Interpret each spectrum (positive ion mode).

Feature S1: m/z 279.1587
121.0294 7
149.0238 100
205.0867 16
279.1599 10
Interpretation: Fragments: 205.0867 C12H13O3+, 149.0238 C8H5O3+. Tentatively Dibutyl phthalate, CCCCOC(=O)c1ccccc1C(=O)OCCCC or a related isomer (C16H22O4, [M+H]+). Class: Benzene and substituted derivatives. Confidence 0.52. It comes off at 2.5 min.
Candidates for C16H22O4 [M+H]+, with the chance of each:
  Dibutyl phthalate, CCCCOC(=O)c1ccccc1C(=O)OCCCC: 0.34
  Butyl isobutyl phthalate, CCCCOC(=O)c1ccccc1C(=O)OCC(C)C: 0.08
  Octyl hydrogen phthalate, CCCCCCCCOC(=O)c1ccccc1C(=O)O: 0.08
  Diisobutyl phthalate, CC(C)COC(=O)c1ccccc1C(=O)OCC(C)C: 0.04
  other: 0.46

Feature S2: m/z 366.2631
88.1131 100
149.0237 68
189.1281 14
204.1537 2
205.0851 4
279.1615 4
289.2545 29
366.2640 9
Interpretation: Fragment formulas: 289.2545 C20H33O+, 279.1615 C16H23O4+, 189.1281 C13H17O+, 149.0237 C8H5O3+. Best ion formula, uncertain: C21H36NO4+. Confidence 0.70. It comes off at 2.5 min.

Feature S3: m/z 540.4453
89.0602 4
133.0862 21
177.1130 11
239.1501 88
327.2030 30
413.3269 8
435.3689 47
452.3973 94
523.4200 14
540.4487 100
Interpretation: Mass differences fit NH3 to 523.4200. Best ion formula, uncertain: C28H62NO8+. Confidence 0.79. It comes off at 2.5 min.

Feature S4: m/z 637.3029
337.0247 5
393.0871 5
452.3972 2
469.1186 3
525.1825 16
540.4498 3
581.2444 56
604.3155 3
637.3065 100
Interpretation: Mass differences fit C4H8 to 581.2444. Best ion formula, uncertain: C33H51O8P2+. Another ion of the same compound would help confirm this. Confidence 0.76. It comes off at 2.5 min.

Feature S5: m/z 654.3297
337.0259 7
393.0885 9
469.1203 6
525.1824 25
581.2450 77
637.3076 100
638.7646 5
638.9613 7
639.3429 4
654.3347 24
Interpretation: Mass differences fit NH3 to 637.3076. Tentatively CC(C)(C)c1ccc(OP2(=O)OCC3(CO2)COP(=O)(Oc2ccc(C(C)(C)C)cc2C(C)(C)C)OC3)c(C(C)(C)C)c1 (C33H50O8P2, [M+NH4]+). Confidence 0.63. It comes off at 2.5 min.
Candidates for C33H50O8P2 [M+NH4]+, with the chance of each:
  CC(C)(C)c1ccc(OP2(=O)OCC3(CO2)COP(=O)(Oc2ccc(C(C)(C)C)cc2C(C)(C)C)OC3)c(C(C)(C)C)c1: 0.63
  other: 0.37

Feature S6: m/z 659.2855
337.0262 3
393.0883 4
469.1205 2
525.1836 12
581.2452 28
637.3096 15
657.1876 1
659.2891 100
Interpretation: Mass differences fit C6H6 to 581.2452. Best ion formula, uncertain: C33H50NaO8P2+. Confidence 0.66. It comes off at 2.5 min.
Candidates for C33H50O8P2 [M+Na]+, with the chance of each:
  CC(C)(C)c1ccc(OP2(=O)OCC3(CO2)COP(=O)(Oc2ccc(C(C)(C)C)cc2C(C)(C)C)OC3)c(C(C)(C)C)c1: 0.48
  other: 0.52

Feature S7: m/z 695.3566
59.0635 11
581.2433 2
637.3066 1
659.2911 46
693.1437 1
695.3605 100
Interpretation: Best ion formula, uncertain: C35H57N2O8P2+. Another ion of the same compound would help confirm this. It comes off at 2.5 min.

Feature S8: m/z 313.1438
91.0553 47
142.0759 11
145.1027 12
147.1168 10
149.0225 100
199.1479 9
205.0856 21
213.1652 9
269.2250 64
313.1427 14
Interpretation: Tentatively Benzyl butyl phthalate, CCCCOC(=O)c1ccccc1C(=O)OCc1ccccc1 or a related isomer (C19H20O4, [M+H]+). Confidence 0.56. It comes off at 2.5 min.
Candidates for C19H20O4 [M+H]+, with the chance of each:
  Benzyl butyl phthalate, CCCCOC(=O)c1ccccc1C(=O)OCc1ccccc1: 0.56
  other: 0.44

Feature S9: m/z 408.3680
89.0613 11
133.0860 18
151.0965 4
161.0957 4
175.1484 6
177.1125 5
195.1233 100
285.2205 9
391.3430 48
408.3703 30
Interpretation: Mass differences fit NH3 to 391.3430. Assigned ions: 391.3430 C22H47O5+, 195.1233 C8H19O5+, 175.1484 C13H19+, 151.0965 C6H15O4+. Tentatively 2-[2-[2-(2-tetradecoxyethoxy)ethoxy]ethoxy]ethanol, CCCCCCCCCCCCCCOCCOCCOCCOCCO or a related isomer (C22H46O5, [M+NH4]+). Confidence 0.51. It comes off at 2.6 min.
Candidates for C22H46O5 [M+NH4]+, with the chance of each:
  2-[2-[2-(2-tetradecoxyethoxy)ethoxy]ethoxy]ethanol, CCCCCCCCCCCCCCOCCOCCOCCOCCO: 0.51
  other: 0.49

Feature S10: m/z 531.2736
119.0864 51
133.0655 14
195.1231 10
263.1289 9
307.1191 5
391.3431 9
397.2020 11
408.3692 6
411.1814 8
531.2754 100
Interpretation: Best ion formula, uncertain: C33H39O6+. Another ion of the same compound would help confirm this. Confidence 0.64. It comes off at 2.6 min.

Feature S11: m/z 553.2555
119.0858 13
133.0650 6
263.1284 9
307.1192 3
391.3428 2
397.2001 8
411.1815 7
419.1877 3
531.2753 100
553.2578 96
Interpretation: Best ion formula, uncertain: C33H38NaO6+. Another ion of the same compound would help confirm this. It comes off at 2.6 min.

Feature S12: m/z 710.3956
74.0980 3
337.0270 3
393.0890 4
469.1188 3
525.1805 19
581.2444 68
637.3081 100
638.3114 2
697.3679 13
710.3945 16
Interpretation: Formula candidates: C33H60NO15+, score 0.18. It comes off at 2.6 min.

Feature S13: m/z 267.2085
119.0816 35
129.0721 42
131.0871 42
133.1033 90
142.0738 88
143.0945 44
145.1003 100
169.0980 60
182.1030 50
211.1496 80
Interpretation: The ion is C20H27+. A better scan would help confirm this. It comes off at 2.6 min.

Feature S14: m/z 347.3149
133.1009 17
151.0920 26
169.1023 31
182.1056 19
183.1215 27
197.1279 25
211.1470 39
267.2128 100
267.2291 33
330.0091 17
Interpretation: The ion is C20H43O4+. Another ion of the same compound would help confirm this. Much of the strong signal is not assigned to this ion. It comes off at 2.6 min.

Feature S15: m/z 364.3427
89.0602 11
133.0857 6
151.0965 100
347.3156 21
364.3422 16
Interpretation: Likely 2-[2-(2-tetradecoxyethoxy)ethoxy]ethanol, CCCCCCCCCCCCCCOCCOCCOCCO or a close isomer (C20H42O4, [M+NH4]+). Confidence 0.72. It comes off at 2.6 min.
Candidates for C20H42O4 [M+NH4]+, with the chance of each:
  2-[2-(2-tetradecoxyethoxy)ethoxy]ethanol, CCCCCCCCCCCCCCOCCOCCOCCO: 0.72
  other: 0.28

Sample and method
Sample origin: Mus musculus
Sample: method: QTOF positive mode; sex: male; material: retinal tissue; time: 1 year old; genotype: ABCA1/ABCG1 double knockout, RPE specific (Tyrosinase Cre)
Dataset: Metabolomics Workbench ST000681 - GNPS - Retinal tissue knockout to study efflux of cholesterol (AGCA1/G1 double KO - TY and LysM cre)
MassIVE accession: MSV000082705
